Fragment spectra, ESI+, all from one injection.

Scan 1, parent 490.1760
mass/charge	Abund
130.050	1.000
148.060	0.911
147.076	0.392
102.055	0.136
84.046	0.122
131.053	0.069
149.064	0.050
Probably not a sample metabolite as such: magnesium adduct ion, MgC17H30N4O11+. Estimated probability 0.56. It comes off at 0.3 min.

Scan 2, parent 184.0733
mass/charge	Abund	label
98.985	1.000	H4O4P+ loss of C5H11N
124.999	0.567	C2H6O4P+ loss of C3H9N
184.075	0.234	C5H15NO4P+ precursor
91.056	0.134
104.107	0.125	C5H14NO+ loss of HPO3
95.050	0.096
136.074	0.094
119.049	0.072
143.010	0.043
80.976	0.031
123.044	0.030
107.050	0.029
166.067	0.027
93.060	0.026
Ion formula C5H15NO4P+; adduct and structure open. A better scan would help confirm this. Estimated probability 0.97. It comes off at 0.3 min.

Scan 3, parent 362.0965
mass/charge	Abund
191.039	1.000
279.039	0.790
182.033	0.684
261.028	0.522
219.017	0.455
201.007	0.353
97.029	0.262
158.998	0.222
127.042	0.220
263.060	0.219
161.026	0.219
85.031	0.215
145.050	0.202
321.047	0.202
Mass differences fit C6H12O6 to 182.033. It comes off at 0.4 min.

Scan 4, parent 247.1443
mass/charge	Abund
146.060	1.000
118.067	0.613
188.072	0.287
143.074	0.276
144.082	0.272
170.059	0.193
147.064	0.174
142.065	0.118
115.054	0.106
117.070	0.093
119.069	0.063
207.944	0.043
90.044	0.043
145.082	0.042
Ion formula C14H19N2O2+; adduct and structure open. A better scan would help confirm this. It comes off at 1.3 min.

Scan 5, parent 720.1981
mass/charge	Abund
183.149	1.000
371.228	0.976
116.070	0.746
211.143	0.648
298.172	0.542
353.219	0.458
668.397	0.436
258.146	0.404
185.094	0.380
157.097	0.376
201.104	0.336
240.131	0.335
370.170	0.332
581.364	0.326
By mass alone: 157.097 C7H13N2O2+, 116.070 C5H10NO2+. It comes off at 3.4 min.

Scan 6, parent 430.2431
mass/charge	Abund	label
216.123	1.000	C10H18NO4+
159.067	0.389
217.128	0.191
115.037	0.115
123.119	0.106
129.112	0.049
116.043	0.044
128.114	0.042
276.969	0.042
102.089	0.039
275.023	0.037
99.062	0.037
181.049	0.036
174.017	0.036
Tentative composition C21H36NO8+. A better scan would help confirm this. Estimated probability 0.80. It comes off at 3.4 min.

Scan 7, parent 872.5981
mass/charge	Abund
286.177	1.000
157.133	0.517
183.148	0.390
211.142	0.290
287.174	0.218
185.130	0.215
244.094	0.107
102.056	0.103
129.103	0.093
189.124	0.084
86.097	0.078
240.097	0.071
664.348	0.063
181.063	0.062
By mass alone: 129.103 C6H13N2O+, 86.097 C5H12N+. It comes off at 3.7 min.

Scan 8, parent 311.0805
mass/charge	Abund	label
156.077	1.000	C6H10N3O2+
108.045	0.402	C6H6NO+
156.011	0.309	C6H6NO2S+
154.061	0.148	C6H8N3O2+
245.103	0.143	C12H13N4O2+ loss of H2O2S
311.080	0.131	C12H15N4O4S+ precursor
173.058	0.129	C9H7N3O+•
141.053	0.076
218.022	0.074	C6H8N3O4S+ loss of C6H7N
92.051	0.074
157.079	0.068
155.069	0.065
230.080	0.057
127.050	0.056	C5H7N2O2+
Likely Sulfadimethoxine, COc1cc(NS(=O)(=O)c2ccc(N)cc2)nc(OC)n1 (C12H14N4O4S, [M+H]+). Likely class: Benzene and substituted derivatives. Estimated probability 0.79. It comes off at 3.9 min.
Structure candidates for C12H14N4O4S [M+H]+, most likely first: 0.79 Sulfadimethoxine, COc1cc(NS(=O)(=O)c2ccc(N)cc2)nc(OC)n1 | 0.09 sulphamoprine, COc1cc(OC)nc(NS(=O)(=O)c2ccc(N)cc2)n1 | 0.05 Sulfadoxine, COc1ncnc(NS(=O)(=O)c2ccc(N)cc2)c1OC | 0.07 something else

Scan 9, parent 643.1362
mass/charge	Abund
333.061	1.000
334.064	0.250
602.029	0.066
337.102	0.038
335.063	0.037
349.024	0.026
Tentative composition C24H28N8NaO8S2+. Estimated probability 0.79. It comes off at 3.9 min.

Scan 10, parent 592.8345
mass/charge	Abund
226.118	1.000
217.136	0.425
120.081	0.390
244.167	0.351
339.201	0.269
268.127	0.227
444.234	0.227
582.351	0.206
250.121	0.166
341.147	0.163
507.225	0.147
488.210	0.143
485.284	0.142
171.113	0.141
By mass alone: 120.081 C8H10N+. Often a marker: 120.081 (phenylalanine immonium); isomers are possible. It comes off at 4.0 min.

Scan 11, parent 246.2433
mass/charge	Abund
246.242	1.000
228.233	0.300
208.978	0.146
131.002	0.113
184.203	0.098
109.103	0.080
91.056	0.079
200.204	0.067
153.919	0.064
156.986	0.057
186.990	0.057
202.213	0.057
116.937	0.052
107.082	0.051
Tentative composition C14H32NO2+. It comes off at 4.6 min.

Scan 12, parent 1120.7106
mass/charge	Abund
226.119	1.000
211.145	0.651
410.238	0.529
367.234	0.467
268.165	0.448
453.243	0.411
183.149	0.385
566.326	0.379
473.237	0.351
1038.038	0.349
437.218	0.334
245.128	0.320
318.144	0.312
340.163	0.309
No confident match or formula. It comes off at 4.6 min.

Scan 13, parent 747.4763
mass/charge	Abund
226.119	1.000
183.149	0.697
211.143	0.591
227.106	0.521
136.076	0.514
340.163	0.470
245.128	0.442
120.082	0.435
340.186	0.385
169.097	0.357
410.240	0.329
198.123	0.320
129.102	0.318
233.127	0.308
By mass alone: 136.076 C8H10NO+. Often a marker: 136.076 (tyrosine immonium); isomers are possible. It comes off at 4.7 min.

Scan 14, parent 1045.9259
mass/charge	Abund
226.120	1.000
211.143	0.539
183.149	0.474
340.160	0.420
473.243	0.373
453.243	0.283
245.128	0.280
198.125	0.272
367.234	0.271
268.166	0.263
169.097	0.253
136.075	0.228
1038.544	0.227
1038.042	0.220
By mass alone: 169.097 C8H13N2O2+. It comes off at 4.7 min.

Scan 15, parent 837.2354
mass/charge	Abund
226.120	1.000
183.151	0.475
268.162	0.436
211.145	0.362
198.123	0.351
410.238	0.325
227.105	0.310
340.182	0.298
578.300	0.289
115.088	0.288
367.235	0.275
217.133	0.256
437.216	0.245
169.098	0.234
No annotation. It comes off at 4.7 min.

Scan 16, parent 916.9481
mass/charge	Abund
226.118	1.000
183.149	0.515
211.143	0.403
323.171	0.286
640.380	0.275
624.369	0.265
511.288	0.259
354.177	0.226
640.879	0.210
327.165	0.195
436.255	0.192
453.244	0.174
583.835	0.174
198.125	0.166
No annotation. It comes off at 5.1 min.

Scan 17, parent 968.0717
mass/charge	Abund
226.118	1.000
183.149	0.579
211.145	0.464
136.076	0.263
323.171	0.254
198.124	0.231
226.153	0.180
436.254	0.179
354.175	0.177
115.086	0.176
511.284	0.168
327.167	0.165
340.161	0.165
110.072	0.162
By mass alone: 136.076 C8H10NO+, 115.086 C5H11N2O+. Often a marker: 136.076 (tyrosine immonium); isomers are possible. It comes off at 5.1 min.

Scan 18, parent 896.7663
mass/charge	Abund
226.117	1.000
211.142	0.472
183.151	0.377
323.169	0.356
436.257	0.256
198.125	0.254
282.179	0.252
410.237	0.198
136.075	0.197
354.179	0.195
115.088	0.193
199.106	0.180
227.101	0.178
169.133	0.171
Unassigned. It comes off at 5.1 min.

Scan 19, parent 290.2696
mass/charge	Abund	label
242.247	1.000	C15H32NO+ loss of CH4O2
290.268	0.246	C16H36NO3+ precursor
243.252	0.143
272.260	0.075	C16H34NO2+ loss of H2O
104.074	0.073
210.223	0.068
250.936	0.053
208.944	0.049
214.217	0.047	C13H28NO+ loss of C3H8O2
131.002	0.046
178.018	0.045
118.093	0.044
264.945	0.044
169.016	0.043
Tentative composition C16H36NO3+. Estimated probability 0.76. It comes off at 5.4 min.

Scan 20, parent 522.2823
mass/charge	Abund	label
337.273	1.000	C21H37O3+
338.281	0.218	C17H41NO3P+
350.269	0.140	C21H36NO3+
263.234	0.102
184.077	0.091	C12H10NO+
123.117	0.091	C9H15+
245.234	0.064
193.033	0.058
331.095	0.055
378.962	0.053
88.040	0.051	C3H6NO2+
392.904	0.050
147.123	0.049
323.212	0.047
Tentatively the lipid LPS 18:2 (C24H44NO9P, [M+H]+). Estimated probability 0.54. It comes off at 6.1 min.

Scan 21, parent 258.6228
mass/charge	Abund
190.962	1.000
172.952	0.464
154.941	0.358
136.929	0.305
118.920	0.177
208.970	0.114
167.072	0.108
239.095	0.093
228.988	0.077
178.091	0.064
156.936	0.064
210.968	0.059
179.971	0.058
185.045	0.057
Reads as inorganic or metal-containing ion. Estimated probability 0.80. It comes off at 6.2 min.

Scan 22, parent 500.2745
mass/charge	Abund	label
457.231	1.000	C21H39NaO7P+ loss of C2H5N
337.274	0.400	C21H37O3+
458.234	0.208
439.223	0.166	C21H37NaO6P+ loss of C2H7NO
361.277	0.155
195.004	0.151	C3H9NaO6P+
473.197	0.146
377.265	0.082	C21H38NaO4+
120.968	0.076	C2H2O4P+
338.269	0.060	C20H36NO3+
500.273	0.060	C23H44NNaO7P+ precursor
119.087	0.059
359.261	0.057
145.998	0.054	C2H6NNaO3P+
Probably LPE 18:2, C23H44NO7P, as [M+Na]+. Estimated probability 0.75. It comes off at 6.3 min.

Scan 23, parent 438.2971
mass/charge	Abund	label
266.283	1.000	C18H36N+
284.294	0.205	C18H38NO+
267.287	0.185
438.296	0.086	C21H45NO6P+ precursor
339.221	0.042
419.175	0.040
285.293	0.039
209.968	0.038
355.181	0.036
420.285	0.034
98.987	0.033
198.061	0.031
188.918	0.030
211.097	0.029
Probably LPE O-16:1, C21H44NO6P, as [M+H]+. A better scan would help confirm this. Estimated probability 0.71. It comes off at 6.7 min.

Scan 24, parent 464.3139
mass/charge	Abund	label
292.298	1.000	C20H38N+
310.308	0.549
293.307	0.178
390.277	0.136	C20H41NO4P+ loss of C3H6O2
311.313	0.070
464.316	0.065	C23H47NO6P+ precursor
438.201	0.058
306.850	0.057
300.907	0.056
155.012	0.054
449.832	0.054
273.952	0.049
348.062	0.049
199.934	0.049
Probably LPE O-18:2, C23H46NO6P, as [M+H]+. A better scan would help confirm this. Estimated probability 0.71. It comes off at 6.8 min.

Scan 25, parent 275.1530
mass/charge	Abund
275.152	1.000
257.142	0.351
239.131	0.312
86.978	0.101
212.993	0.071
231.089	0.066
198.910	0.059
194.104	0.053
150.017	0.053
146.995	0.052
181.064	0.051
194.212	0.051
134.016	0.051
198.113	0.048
Mass differences fit H2O to 257.142, 2 H2O to 239.131. It comes off at 7.0 min.

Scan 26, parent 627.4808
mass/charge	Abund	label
325.238	1.000	C19H33O4+
624.027	0.182
326.239	0.154
104.108	0.116
323.254	0.102
307.173	0.083
588.635	0.072
625.032	0.062
624.110	0.060
361.260	0.058	C19H37O6+
287.056	0.057
236.012	0.056
479.993	0.056
291.055	0.056
Ion formula C34H68NaO8+; adduct and structure open. A better scan would help confirm this. Estimated probability 0.92. It comes off at 7.2 min.

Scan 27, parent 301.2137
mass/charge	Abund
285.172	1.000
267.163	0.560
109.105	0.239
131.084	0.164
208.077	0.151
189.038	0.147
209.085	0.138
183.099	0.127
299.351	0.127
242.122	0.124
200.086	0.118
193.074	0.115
Tentative composition C18H30NaO2+. A better scan would help confirm this. Some main peaks are unassigned, so the spectrum may be mixed. It comes off at 7.7 min.

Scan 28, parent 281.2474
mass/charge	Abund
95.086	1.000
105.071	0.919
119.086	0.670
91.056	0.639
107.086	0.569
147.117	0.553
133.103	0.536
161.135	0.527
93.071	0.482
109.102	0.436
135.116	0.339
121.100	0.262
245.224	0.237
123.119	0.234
Ion formula C18H33O2+; adduct and structure open. A better scan would help confirm this. It comes off at 8.1 min.

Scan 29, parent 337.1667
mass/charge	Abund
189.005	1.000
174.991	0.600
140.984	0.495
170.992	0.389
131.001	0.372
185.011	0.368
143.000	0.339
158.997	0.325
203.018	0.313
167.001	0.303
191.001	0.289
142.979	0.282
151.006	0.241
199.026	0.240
Reads as metal adduct ion. Estimated probability 0.71. It comes off at 8.1 min.

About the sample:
Organism: Homo sapiens
Instrument: maXis
Extract: methanol-water (4:1)
Material: breast milk
Clinical group: healthy
Method: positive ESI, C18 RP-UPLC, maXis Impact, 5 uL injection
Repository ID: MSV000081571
